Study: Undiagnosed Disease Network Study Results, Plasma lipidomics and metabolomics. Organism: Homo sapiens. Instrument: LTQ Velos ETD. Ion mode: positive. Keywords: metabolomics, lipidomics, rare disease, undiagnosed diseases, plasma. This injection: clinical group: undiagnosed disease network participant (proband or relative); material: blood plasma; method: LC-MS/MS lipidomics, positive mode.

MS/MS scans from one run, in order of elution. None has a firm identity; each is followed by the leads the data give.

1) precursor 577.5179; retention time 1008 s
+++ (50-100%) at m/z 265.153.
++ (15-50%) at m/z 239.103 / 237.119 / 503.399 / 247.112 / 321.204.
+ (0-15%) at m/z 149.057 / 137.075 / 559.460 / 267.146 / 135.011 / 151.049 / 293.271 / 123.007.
The ion is C37H69O4+. This scan alone may not settle the call. Some main peaks are unassigned, so the spectrum may be mixed.

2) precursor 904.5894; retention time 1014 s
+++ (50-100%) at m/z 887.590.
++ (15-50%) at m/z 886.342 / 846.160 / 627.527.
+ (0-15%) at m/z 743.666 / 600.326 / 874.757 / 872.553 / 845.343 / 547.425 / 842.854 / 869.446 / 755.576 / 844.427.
Best ion formula, uncertain: C47H87NO13P+. Estimated probability 0.76.
Peaks:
- 887.590 C47H86NO12P+•

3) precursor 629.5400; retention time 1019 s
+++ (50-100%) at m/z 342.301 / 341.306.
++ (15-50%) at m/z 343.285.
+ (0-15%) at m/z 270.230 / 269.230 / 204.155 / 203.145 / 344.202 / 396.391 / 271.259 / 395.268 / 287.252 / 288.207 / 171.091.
Best ion formula, uncertain: C41H71O4+. What was isolated is the M+2 isotope of that ion.

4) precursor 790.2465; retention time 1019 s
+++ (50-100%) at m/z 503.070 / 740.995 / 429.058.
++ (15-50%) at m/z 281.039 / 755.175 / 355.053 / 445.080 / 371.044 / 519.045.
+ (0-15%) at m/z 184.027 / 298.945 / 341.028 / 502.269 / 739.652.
Likely siloxane background ion. This scan alone may not settle the call. Estimated probability 0.93.

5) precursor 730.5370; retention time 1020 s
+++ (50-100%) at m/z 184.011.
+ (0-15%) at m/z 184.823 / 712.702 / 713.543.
The ion is C40H77NO8P+. Another ion of the same compound would help confirm this.

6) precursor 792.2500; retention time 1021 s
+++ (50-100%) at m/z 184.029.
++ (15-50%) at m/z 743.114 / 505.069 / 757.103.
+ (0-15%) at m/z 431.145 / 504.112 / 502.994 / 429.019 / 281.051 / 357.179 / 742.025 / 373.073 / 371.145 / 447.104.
Likely siloxane background ion. This scan alone may not settle the call. Estimated probability 0.93.

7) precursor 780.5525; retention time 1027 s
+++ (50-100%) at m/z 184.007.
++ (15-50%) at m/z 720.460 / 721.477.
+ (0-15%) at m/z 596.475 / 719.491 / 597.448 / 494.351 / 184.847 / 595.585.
Best ion formula, uncertain: C44H79NO8P+. This scan alone may not settle the call. Estimated probability 0.86.
Peaks:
- 721.477 C41H70O8P+ (C3H9N lost)

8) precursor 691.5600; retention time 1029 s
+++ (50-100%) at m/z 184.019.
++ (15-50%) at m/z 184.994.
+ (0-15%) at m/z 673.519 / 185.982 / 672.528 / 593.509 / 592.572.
Likely inorganic or metal-containing ion. This scan alone may not settle the call. Estimated probability 0.67.
